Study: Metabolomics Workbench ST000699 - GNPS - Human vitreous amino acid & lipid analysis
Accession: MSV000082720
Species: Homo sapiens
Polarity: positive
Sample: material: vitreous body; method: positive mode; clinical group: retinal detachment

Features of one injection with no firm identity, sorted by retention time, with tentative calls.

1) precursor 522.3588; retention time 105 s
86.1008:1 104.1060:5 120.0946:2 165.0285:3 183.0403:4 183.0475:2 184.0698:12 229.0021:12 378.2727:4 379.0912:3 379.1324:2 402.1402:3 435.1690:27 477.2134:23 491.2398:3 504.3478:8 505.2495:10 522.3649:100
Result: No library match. Formula: undetermined. Mass differences fit H2O to 504.3478. Small ions: 104.1060 C5H14NO+. Commonly read as 104.1060 (choline), though other structures fit.

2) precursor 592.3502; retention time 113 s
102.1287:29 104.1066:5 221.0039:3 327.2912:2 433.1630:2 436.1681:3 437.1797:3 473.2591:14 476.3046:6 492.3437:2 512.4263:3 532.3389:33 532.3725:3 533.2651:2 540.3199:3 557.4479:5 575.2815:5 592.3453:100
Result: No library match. Formula: undetermined. Small ions: 104.1066 C5H14NO+, 102.1287 C6H16N+. Commonly read as 104.1066 (choline), though other structures fit.

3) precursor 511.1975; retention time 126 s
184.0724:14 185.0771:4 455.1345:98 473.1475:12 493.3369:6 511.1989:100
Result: Ion C23H38NaO7P2+, likely [M+Na]+ of C23H38O7P2; structure open. Another ion of the same compound would help confirm this. (p = 0.76).
Assigned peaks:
m/z 455.1345 C19H30NaO7P2+ loss of C4H8
m/z 511.1989 precursor

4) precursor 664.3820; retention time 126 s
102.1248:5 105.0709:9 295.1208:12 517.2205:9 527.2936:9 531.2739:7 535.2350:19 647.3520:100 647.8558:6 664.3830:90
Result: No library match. Formula: undetermined. Small ions: 105.0709 C8H9+.

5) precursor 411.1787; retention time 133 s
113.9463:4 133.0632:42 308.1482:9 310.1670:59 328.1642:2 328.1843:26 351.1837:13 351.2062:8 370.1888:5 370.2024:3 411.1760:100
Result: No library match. Formula candidates: C20H26F3N4S+, score 0.64. The first would be C20H25F3N4S as [M+H]+. If C20H26F3N4S+: assigned ions: 351.2062 C20H26F3N2+, 328.1843 C19H26N3S+.

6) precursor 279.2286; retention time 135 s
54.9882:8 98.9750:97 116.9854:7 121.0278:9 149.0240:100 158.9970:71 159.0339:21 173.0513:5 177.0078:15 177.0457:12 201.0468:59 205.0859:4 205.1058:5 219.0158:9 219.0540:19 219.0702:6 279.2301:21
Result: Tentative composition C16H32NaO2+. Another ion of the same compound would help confirm this. Some main peaks are unassigned, so the spectrum may be mixed.

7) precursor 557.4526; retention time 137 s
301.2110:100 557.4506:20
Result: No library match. Formula candidates: C31H61N2O6+, score 0.10.

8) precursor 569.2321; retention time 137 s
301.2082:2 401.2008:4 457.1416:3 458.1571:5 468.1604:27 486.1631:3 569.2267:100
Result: Tentative composition C33H38KO6+. Another ion of the same compound would help confirm this.

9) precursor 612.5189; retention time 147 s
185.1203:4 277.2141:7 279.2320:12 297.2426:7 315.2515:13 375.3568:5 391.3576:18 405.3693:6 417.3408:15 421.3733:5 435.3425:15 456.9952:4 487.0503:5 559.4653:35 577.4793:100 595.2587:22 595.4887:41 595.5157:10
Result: Tentative composition C36H70NO6+. Another ion of the same compound would help confirm this. (p = 0.54).
Assigned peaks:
m/z 279.2320 C18H31O2+
m/z 297.2426 C18H33O3+
m/z 315.2515 C18H35O4+
m/z 391.3576 C26H47O2+
m/z 577.4793 C36H65O5+ loss of H2O + NH3
m/z 595.4887 C36H67O6+ loss of NH3

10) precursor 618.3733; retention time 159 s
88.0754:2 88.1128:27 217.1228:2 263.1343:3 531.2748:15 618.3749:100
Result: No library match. Formula: undetermined. Small ions: 88.1128 C5H14N+, 88.0754 C4H10NO+.

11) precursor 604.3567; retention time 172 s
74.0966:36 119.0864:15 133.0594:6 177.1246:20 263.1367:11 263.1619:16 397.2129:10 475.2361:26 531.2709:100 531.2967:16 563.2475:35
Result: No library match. Formula: undetermined. Small ions: 119.0864 C9H11+, 74.0966 C4H12N+.

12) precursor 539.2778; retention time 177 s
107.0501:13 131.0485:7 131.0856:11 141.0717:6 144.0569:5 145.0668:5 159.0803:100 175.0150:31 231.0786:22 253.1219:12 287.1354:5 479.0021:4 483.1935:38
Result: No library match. Formula: undetermined. Small ions: 131.0856 C10H11+, 107.0501 C7H7O+.

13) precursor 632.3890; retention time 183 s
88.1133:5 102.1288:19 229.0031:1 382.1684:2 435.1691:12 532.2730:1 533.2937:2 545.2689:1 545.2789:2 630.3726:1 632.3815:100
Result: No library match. Formula: undetermined. Small ions: 102.1288 C6H16N+, 88.1133 C5H14N+.

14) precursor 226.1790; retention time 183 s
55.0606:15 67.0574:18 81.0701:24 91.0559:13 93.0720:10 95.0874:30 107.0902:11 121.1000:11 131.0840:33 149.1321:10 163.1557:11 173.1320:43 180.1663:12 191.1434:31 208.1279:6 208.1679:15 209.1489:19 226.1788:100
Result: Ion formula C13H24NO2+; adduct and structure open. A better scan would help confirm this.

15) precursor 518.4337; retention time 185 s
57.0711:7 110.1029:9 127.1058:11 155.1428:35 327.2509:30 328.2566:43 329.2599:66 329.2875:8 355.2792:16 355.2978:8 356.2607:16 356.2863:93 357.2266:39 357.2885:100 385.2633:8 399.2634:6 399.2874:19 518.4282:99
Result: Tentative composition C29H58NO6+. The selected precursor is its M+2 isotope peak.

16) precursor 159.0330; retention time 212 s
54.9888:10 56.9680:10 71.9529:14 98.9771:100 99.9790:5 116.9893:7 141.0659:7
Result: Likely inorganic or metal-containing ion. (p = 0.80)

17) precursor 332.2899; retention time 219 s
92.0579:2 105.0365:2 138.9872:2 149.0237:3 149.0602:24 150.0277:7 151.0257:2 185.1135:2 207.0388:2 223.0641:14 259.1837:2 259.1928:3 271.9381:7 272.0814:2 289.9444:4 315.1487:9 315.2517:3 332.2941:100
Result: Tentative composition C20H39NNaO+. Another ion of the same compound would help confirm this.

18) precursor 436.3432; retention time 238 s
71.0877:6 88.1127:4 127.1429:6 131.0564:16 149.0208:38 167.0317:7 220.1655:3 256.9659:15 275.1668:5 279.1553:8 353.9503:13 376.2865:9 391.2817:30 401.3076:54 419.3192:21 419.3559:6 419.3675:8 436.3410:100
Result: Tentative composition C26H46NO4+.

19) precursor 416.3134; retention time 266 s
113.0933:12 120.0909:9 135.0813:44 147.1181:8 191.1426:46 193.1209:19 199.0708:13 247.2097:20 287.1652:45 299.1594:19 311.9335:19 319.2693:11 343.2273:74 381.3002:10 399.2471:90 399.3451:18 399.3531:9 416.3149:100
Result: Ion C26H42NO3+, likely [M+NH4]+ of C26H38O3; structure open. A better scan would help confirm this. (p = 0.75).
Assigned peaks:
m/z 135.0813 C9H11O+
m/z 147.1181 C11H15+
m/z 191.1426 C13H19O+
m/z 193.1209 C12H17O2+
m/z 287.1652 C18H23O3+
m/z 343.2273 C22H31O3+ loss of C4H11N
m/z 416.3149 precursor

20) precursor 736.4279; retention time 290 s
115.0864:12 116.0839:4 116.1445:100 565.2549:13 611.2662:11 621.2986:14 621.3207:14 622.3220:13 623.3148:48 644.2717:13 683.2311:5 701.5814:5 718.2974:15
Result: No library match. Formula: undetermined. Small ions: 116.1445 C7H18N+, 115.0864 C5H11N2O+.

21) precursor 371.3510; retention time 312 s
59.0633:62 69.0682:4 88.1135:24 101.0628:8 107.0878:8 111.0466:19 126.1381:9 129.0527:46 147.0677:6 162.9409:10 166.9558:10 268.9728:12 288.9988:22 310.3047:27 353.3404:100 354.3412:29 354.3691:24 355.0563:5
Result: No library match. Formula: undetermined. Mass differences fit H2O to 353.3404. Small ions: 88.1135 C5H14N+.

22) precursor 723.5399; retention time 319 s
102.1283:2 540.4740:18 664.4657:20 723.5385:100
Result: Likely the lipid SM 34:2;O2 (C39H77N2O6P, [M+Na]+). (p = 0.88).
Assigned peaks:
m/z 102.1283 C6H16N+
m/z 664.4657 C36H68NNaO6P+ loss of C3H9N
m/z 723.5385 precursor

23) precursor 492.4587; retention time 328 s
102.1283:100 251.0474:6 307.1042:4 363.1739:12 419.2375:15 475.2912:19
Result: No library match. Formula candidates: C35H58N+, score 0.14. Small ions: 102.1283 C6H16N+.

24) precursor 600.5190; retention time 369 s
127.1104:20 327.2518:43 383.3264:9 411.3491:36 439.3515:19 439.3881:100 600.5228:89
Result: Ion formula C35H70NO6+; adduct and structure open.

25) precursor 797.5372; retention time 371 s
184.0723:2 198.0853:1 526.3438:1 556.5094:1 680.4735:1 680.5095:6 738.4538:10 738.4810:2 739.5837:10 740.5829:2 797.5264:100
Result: Tentative composition C46H79NaO7P+. Another ion of the same compound would help confirm this.
